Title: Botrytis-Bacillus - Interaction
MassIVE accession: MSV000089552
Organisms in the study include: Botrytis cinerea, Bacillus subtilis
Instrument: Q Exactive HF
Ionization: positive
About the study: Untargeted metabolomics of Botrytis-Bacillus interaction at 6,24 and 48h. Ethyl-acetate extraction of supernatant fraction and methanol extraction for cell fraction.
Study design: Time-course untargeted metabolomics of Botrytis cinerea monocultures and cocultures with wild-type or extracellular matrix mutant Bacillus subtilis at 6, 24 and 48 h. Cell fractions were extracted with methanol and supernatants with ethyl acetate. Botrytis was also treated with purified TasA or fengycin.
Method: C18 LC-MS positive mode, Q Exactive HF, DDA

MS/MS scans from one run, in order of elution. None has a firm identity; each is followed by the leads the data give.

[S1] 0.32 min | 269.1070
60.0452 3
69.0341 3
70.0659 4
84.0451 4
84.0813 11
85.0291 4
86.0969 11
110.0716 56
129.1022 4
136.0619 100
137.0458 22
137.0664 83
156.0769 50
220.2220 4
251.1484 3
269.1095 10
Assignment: Tentative composition C11H17N4O2S+. This spectrum alone may not be enough to confirm it.

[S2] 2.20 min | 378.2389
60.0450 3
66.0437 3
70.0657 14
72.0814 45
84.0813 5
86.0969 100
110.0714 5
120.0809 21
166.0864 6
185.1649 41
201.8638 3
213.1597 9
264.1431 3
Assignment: Tentatively Val-Ile-Phe, CCC(C)C(NC(=O)C(N)C(C)C)C(=O)NC(Cc1ccccc1)C(=O)O or a related isomer (C20H31N3O4, [M+H]+).
Annotated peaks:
  70.0657 C4H8N+
  72.0814 C4H10N+
  84.0813 C5H10N+
  86.0969 C5H12N+
  110.0714 C5H8N3+
  120.0809 C8H10N+
  166.0864 C9H12NO2+
  185.1649 C10H21N2O+ (C10H11NO3 lost)
  213.1597 C11H21N2O2+ (C9H11NO2 lost)

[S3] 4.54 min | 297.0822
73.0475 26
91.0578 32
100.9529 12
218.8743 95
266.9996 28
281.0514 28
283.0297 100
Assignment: Likely iron adduct ion: FeC10H25O4S+.

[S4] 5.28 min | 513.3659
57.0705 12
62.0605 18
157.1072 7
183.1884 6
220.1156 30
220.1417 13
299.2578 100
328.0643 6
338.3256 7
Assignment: By mass alone: 62.0605 C2H8NO+, 57.0705 C4H9+. No formula scored well. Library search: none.

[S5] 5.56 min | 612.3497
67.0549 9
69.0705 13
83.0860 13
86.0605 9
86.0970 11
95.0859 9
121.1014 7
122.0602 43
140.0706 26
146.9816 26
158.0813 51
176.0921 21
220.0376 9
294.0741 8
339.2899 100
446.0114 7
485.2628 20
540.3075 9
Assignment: By mass alone: 158.0813 C7H12NO3+, 122.0602 C7H8NO+, 121.1014 C9H13+, 95.0859 C7H11+, 86.0970 C5H12N+, 86.0605 C4H8NO+, 83.0860 C6H11+, 69.0705 C5H9+, 67.0549 C5H7+. No formula scored well. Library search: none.
